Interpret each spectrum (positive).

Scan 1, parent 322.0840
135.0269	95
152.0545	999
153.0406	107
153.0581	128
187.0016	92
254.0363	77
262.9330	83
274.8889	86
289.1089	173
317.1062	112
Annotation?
Ion formula probably C12H17N3NaO4S+. A better scan would help confirm this. Estimated probability 0.78. Elutes at 13.4 min.
Peaks: 187.0016 = C5H8NaO4S+ (loss of C7H9N3); 153.0406 = C8H6N2Na+ (loss of C4H11NO4S)

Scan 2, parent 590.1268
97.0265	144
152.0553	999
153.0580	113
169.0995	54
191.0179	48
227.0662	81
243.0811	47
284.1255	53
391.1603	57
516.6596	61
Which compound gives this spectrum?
Tentatively Nc1nc2c(ncn2C2OC(COP(=O)(O)OCC3OC(n4ccc(=O)[nH]c4=O)C(O)C3O)C(O)C2O)c(=O)[nH]1 or a related isomer (C19H24N7O13P, [M+H]+). Estimated probability 0.52. Elutes at 13.6 min.
Peaks: 169.0995 = C13H13+; 152.0553 = C5H6N5O+
Structure candidates for C19H24N7O13P [M+H]+, most likely first: Nc1nc2c(ncn2C2OC(CO)C(OP(=O)(O)OCC3OC(n4ccc(=O)[nH]c4=O)C(O)C3O)C2O)c(=O)[nH]1 (10%); N=c1nc(O)c2ncn(C3OC(COP(=O)(O)OC4C(O)C(CO)OC4n4ccc(O)nc4=O)C(O)C3O)c2[nH]1 (6%); Nc1nc2c(ncn2C2OC(COP(=O)(O)OC3C(CO)OC(n4ccc(=O)[nH]c4=O)C3O)C(O)C2O)c(=O)[nH]1 (5%); Nc1nc2c(ncn2C2OC(COP(=O)(O)OCC3OC(n4ccc(=O)[nH]c4=O)C(O)C3O)C(O)C2O)c(=O)[nH]1 (4%); other (75%)

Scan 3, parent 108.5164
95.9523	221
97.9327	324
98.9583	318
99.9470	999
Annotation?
Reads as inorganic or metal-containing ion. Estimated probability 0.80. Elutes at 13.3 min.

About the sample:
Organism or sample type: Staphylococcus aureus
MS platform: maXis
Preparation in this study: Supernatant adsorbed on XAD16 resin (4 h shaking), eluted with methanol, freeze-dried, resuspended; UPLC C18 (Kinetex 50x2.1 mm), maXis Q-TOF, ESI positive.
Setting: anaerobic culture
Strain: JE2
Treatment: monoculture
Material: culture supernatant XAD16 extract
Method: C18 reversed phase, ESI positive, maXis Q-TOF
Medium: BHI liquid medium
Project: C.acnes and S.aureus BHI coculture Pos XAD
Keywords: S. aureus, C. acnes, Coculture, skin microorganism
